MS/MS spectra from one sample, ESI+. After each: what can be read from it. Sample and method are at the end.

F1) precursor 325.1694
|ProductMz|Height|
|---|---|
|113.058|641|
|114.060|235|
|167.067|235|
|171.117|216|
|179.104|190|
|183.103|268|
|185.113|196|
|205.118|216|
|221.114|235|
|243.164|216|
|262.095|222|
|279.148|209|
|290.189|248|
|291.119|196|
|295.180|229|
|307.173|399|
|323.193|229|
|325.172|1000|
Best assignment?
Tentative composition C14H26N2NaO5+. Another ion of the same compound would help confirm this. RT 192 s.
Annotated peaks: 171.117 = C13H15+; 183.103 = C10H15O3+; 185.113 = C8H18NaO3+; 325.172 = C14H26N2NaO5+ precursor

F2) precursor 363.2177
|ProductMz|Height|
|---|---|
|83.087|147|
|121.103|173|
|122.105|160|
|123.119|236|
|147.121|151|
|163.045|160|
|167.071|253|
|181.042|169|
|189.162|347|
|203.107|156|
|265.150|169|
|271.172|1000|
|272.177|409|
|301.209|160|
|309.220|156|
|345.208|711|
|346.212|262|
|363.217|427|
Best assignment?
Tentative composition C21H31O5+. RT 253 s.

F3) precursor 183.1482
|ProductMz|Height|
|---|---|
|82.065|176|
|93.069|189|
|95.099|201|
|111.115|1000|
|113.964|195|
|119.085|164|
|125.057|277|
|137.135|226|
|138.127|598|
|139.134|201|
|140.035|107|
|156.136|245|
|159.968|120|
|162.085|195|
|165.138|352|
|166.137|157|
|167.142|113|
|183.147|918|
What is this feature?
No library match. No formula scored well. Losses from the precursor: H2O to 165.138, HCN to 156.136, CH3NO to 138.127. RT 254 s.

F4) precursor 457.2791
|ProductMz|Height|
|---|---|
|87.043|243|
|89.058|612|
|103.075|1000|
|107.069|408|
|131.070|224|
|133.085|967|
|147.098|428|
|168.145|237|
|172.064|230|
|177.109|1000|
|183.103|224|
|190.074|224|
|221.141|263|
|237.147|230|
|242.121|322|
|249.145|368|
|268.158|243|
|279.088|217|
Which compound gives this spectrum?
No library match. No formula scored well. Low-mass fragments fit 107.069 C4H11O3+, 89.058 C4H9O2+, 87.043 C4H7O2+. RT 215 s.

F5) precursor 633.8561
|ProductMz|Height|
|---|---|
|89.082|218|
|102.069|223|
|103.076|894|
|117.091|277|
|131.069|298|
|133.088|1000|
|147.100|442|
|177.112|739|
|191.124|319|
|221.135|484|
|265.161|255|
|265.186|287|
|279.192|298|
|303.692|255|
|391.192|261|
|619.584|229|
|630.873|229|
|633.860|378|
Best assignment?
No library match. No formula scored well. RT 230 s.

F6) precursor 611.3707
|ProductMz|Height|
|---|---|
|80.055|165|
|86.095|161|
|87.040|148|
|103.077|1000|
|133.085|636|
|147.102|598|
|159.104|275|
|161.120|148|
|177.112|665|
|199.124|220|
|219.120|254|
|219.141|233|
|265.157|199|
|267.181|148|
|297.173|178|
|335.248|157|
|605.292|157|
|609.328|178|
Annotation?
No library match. No formula scored well. Low-mass fragments fit 103.077 C5H11O2+, 86.095 C5H12N+. RT 229 s.

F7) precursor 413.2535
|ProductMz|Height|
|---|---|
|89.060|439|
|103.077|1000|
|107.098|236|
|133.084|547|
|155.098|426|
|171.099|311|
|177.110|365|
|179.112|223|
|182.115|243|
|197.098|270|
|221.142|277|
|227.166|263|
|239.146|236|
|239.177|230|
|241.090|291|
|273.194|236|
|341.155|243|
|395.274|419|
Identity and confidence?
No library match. No formula scored well. Low-mass fragments fit 89.060 C4H9O2+. RT 209 s.

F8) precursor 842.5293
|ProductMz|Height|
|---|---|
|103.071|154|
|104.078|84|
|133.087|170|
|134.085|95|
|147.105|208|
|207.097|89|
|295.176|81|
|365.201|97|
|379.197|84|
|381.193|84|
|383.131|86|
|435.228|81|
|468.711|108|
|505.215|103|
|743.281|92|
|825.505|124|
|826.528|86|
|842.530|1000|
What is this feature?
Tentative composition C37H80NO19+. A better scan would help confirm this. RT 209 s.

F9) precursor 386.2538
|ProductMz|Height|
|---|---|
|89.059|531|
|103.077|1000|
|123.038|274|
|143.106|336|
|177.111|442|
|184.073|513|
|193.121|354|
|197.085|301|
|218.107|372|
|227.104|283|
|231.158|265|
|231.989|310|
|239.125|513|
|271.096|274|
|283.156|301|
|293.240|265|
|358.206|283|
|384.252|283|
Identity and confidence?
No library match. No formula scored well. Low-mass fragments fit 103.077 C5H11O2+, 89.059 C4H9O2+. RT 204 s.

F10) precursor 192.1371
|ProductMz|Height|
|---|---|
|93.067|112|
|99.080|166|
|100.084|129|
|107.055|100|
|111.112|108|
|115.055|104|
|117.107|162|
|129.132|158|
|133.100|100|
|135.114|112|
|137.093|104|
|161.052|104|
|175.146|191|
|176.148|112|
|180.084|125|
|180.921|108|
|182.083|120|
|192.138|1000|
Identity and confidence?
Ion formula C12H18NO+; adduct and structure open. A better scan would help confirm this. Much of the strong signal is not assigned to this ion. RT 252 s.

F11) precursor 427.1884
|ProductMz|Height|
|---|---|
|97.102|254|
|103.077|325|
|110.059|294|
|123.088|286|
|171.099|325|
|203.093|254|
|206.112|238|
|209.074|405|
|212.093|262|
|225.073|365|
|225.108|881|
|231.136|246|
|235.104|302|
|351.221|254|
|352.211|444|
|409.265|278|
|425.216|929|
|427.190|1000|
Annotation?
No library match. No formula scored well. Low-mass fragments fit 103.077 C5H11O2+, 97.102 C7H13+. RT 232 s.

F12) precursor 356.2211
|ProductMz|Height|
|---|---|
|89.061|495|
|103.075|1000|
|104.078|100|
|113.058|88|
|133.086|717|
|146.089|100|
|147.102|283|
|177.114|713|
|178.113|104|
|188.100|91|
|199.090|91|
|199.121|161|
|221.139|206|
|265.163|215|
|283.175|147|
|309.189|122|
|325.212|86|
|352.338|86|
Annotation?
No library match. No formula scored well. Low-mass fragments fit 89.061 C4H9O2+. RT 199 s.

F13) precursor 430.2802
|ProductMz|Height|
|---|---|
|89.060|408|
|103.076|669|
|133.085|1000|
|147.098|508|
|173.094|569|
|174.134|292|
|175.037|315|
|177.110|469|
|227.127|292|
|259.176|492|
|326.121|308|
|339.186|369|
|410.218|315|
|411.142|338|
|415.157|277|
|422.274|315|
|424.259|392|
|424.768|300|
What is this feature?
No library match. No formula scored well. Low-mass fragments fit 89.060 C4H9O2+. RT 209 s.

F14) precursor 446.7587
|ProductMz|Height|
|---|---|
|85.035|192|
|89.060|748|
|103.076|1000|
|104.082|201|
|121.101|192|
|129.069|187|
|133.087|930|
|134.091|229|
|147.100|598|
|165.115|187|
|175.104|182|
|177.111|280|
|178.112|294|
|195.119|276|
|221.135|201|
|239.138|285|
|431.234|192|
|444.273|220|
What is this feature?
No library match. No formula scored well. Low-mass fragments fit 104.082 C3H10N3O+, 89.060 C4H9O2+. RT 212 s.

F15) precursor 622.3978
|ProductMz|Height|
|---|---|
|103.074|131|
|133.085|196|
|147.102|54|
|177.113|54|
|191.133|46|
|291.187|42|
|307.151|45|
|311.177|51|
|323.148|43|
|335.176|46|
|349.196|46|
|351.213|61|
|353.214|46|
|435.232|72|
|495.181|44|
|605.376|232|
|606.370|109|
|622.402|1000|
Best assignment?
Tentative composition C27H60NO14+. A better scan would help confirm this. RT 193 s.
Annotated peaks: 103.074 = C5H11O2+; 133.085 = C6H13O3+; 147.102 = C7H15O3+; 177.113 = C8H17O4+; 311.177 = C24H23+; 323.148 = C17H23O6+; 605.376 = C27H57O14+; 606.370 = C26H56NO14+; 622.402 = C27H60NO14+ precursor

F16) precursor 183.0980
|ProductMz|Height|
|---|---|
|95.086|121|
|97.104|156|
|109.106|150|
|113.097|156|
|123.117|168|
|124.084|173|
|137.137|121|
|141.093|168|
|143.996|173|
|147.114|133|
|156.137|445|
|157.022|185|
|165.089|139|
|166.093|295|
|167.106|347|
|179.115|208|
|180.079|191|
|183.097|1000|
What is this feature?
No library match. No formula scored well. Losses from the precursor: H2O to 165.089. RT 202 s.

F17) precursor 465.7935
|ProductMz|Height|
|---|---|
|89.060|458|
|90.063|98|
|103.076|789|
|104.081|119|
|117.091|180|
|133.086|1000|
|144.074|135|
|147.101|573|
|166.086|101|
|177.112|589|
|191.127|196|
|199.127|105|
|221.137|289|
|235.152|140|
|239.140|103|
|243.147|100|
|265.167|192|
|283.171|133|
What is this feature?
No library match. No formula scored well. Low-mass fragments fit 89.060 C4H9O2+. RT 214 s.

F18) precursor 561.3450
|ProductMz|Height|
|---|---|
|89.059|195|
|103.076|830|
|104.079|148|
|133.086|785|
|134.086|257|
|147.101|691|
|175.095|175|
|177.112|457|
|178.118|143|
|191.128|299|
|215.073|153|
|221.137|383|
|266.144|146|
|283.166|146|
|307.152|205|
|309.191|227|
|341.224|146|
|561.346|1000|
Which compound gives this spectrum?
Ion C25H53O13+, likely [M+H]+ of C25H52O13; structure open. RT 188 s.
Ranked candidates for C25H52O13 [M+H]+: COCCOCCOCCOCCOCCOCCOCCOCCOCCOCCOCCOCCO 30%; none of these 70%
Annotated peaks: 89.059 = C4H9O2+; 103.076 = C5H11O2+; 133.086 = C6H13O3+; 147.101 = C7H15O3+; 175.095 = C8H15O4+; 177.112 = C8H17O4+; 191.128 = C9H19O4+; 221.137 = C10H21O5+; 309.191 = C14H29O7+; 561.346 = C25H53O13+ precursor

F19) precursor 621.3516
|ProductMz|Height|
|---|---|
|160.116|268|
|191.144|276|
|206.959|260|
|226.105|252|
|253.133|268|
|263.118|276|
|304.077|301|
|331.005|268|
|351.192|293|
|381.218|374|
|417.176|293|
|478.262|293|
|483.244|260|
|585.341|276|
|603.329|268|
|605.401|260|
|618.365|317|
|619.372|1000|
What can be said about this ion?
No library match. No formula scored well. RT 270 s.

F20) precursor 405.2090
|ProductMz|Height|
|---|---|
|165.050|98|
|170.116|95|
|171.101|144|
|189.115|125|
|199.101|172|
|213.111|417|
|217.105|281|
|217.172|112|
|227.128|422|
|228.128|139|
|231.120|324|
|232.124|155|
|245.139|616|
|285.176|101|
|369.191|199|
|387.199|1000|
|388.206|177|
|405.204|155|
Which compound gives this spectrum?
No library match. Tentative formulas, best first: C21H27F2N4O2+, score 0.84. Top candidate: [M+H]+ of C21H26F2N4O2. Assuming C21H27F2N4O2+: fragment formulas: 387.199 C21H25F2N4O+, 369.191 C21H23F2N4+, 217.105 C11H15F2O2+, 213.111 C12H15F2O+, 165.050 C10H7F2+. Losses from the precursor: H2O to 387.199, 2 H2O to 369.191. RT 230 s.

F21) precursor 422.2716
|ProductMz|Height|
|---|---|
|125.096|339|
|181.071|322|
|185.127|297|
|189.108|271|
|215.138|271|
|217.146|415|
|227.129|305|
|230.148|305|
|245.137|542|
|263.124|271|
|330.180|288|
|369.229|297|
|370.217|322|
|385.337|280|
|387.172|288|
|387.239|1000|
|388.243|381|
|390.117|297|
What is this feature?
Tentative composition C21H38F2NO5+. A better scan would help confirm this. RT 251 s.
Annotated peaks: 125.096 = C8H13O+; 370.217 = C20H30F2NO3+; 387.239 = C21H33F2O4+

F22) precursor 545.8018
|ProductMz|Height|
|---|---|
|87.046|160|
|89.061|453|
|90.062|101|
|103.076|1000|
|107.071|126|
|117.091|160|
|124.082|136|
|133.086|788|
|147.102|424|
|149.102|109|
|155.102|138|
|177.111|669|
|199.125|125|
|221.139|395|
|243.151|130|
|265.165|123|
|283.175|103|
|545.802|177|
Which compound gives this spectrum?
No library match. No formula scored well. Low-mass fragments fit 89.061 C4H9O2+, 87.046 C4H7O2+. RT 222 s.

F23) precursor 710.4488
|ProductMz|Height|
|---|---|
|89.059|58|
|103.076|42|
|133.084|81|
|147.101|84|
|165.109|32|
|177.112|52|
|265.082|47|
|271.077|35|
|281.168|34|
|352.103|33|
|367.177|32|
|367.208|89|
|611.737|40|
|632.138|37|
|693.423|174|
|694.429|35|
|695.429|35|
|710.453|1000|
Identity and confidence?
Tentative composition C31H68NO16+. A better scan would help confirm this. RT 200 s.
Annotated peaks: 89.059 = C4H9O2+; 103.076 = C5H11O2+; 147.101 = C7H15O3+; 177.112 = C8H17O4+; 271.077 = C19H11O2+; 367.177 = C19H27O7+; 693.423 = C31H65O16+; 710.453 = C31H68NO16+ precursor

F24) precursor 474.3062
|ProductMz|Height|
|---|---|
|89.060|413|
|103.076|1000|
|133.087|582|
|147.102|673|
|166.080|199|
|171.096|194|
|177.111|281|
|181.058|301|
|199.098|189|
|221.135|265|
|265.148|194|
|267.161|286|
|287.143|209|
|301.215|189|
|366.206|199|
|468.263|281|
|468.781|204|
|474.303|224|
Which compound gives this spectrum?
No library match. No formula scored well. Low-mass fragments fit 89.060 C4H9O2+. RT 215 s.

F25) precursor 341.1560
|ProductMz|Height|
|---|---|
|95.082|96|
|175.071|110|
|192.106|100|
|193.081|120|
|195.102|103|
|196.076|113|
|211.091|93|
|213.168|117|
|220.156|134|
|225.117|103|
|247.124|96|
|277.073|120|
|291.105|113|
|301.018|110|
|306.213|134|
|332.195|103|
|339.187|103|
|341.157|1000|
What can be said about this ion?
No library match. No formula scored well. RT 259 s.

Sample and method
Organism or sample type: Homo sapiens
MS platform: maXis
Preparation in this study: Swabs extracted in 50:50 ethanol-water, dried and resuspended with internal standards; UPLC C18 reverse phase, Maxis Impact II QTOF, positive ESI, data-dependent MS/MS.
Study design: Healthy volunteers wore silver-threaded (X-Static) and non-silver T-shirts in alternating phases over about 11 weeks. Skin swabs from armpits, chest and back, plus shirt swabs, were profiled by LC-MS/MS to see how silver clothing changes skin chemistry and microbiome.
This injection: method: reverse phase C18, positive ESI, Maxis Impact II; time: Week 3; material: skin swab, upper back; clinical group: healthy
Project: Lululemon clothes study
